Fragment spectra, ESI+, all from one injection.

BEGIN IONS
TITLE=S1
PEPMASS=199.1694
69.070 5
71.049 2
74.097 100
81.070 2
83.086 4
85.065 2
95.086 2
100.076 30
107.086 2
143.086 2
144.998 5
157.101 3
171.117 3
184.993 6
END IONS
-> Best ion formula, uncertain: C12H23O2+. The call may need more than this one scan. Much of the strong signal is not assigned to this ion. Retention time: 1735 s.

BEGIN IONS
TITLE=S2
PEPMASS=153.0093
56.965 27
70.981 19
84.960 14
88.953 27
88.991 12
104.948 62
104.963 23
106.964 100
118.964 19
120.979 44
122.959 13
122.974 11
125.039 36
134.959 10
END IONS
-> Likely inorganic or metal-containing ion. Retention time: 1521 s.

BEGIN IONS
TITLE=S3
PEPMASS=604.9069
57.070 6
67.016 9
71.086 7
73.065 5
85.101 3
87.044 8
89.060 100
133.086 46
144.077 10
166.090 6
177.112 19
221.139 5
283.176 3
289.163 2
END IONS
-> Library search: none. Formula: undetermined. Low-mass fragments fit 144.077 C5H10N3O2+, 133.086 C6H13O3+, 89.060 C4H9O2+, 87.044 C4H7O2+, 73.065 C4H9O+, 71.086 C5H11+, 57.070 C4H9+. Commonly read as 133.086 (polyethylene glycol unit), 89.060 (polyethylene glycol unit), though other structures fit. Retention time: 1237 s.

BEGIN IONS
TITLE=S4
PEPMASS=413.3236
71.086 2 C5H11+
81.070 2 C6H9+
83.049 2 C5H7O+
95.086 2 C7H11+
97.065 26 C6H9O+
109.065 24 C7H9O+
109.101 2 C8H13+
123.081 2 C8H11O+
149.133 2 C11H17+
171.006 5
189.016 7
301.141 20
395.367 3
413.324 100 C22H46NaO5+ precursor
END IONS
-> Best ion formula, uncertain: C22H46NaO5+. This ion alone may not settle the call. Retention time: 1316 s.

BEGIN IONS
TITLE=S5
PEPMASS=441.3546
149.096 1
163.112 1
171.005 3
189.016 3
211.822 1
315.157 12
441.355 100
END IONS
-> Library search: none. Formula: undetermined. Low-mass fragments fit 163.112 C11H15O+, 149.096 C10H13O+. Retention time: 1371 s.

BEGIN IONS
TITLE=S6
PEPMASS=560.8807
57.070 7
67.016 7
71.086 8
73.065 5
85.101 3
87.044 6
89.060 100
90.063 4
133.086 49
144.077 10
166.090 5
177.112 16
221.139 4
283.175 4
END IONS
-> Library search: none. Formula: undetermined. Low-mass fragments fit 133.086 C6H13O3+, 89.060 C4H9O2+, 87.044 C4H7O2+, 71.086 C5H11+, 57.070 C4H9+. Commonly read as 133.086 (polyethylene glycol unit), 89.060 (polyethylene glycol unit), though other structures fit. Retention time: 1238 s.

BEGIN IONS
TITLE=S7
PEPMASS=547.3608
62.982 2
69.070 3 C5H9+
80.054 3
81.070 3 C6H9+
83.086 3 C6H11+
89.060 19
90.977 2
95.086 2 C7H11+
133.086 9
135.117 2 C10H15+
177.112 2
209.232 2
285.180 12
547.362 100 C27H56KO8+ precursor
END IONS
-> [M+K]+ of C27H56O8; a weak lead is CCCCCCCCCCCCCOCCOCCOCCOCCOCCOCCOCCO or something close to it. Likely class: Organooxygen compounds. This ion alone may not settle the call. Retention time: 1263 s.

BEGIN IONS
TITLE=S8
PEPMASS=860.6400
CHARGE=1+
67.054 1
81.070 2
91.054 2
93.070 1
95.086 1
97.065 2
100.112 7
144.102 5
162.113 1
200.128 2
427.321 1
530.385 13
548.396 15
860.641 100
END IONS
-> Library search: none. Formula: undetermined. Low-mass fragments fit 162.113 C7H16NO3+, 144.102 C7H14NO2+, 100.112 C6H14N+, 97.065 C6H9O+, 95.086 C7H11+, 93.070 C7H9+, 91.054 C7H7+, 81.070 C6H9+, 67.054 C5H7+. Retention time: 1363 s.

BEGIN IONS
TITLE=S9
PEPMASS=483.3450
72.967 2
90.977 4
171.006 7
182.076 2
189.015 2 C8H6NaO4+
197.763 2
214.805 3
298.072 2
309.373 3
329.172 14 C18H26NaO4+
332.273 3 C22H36O2+•
343.189 9 C19H28NaO4+
424.656 2
483.345 100 C29H48NaO4+ precursor
END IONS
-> Likely formula C29H48O4 ([M+Na]+, ion C29H48NaO4+). This ion alone may not settle the call. Retention time: 1456 s.

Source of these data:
Mass spectrometer: Q Exactive HF
Setting: river, Luxembourg monitoring
Method: LC-HRMS Q Exactive HF, positive mode
Extract: solid-phase extraction (HLB disk), acetonitrile/water 10:90
Material: river surface water
Project: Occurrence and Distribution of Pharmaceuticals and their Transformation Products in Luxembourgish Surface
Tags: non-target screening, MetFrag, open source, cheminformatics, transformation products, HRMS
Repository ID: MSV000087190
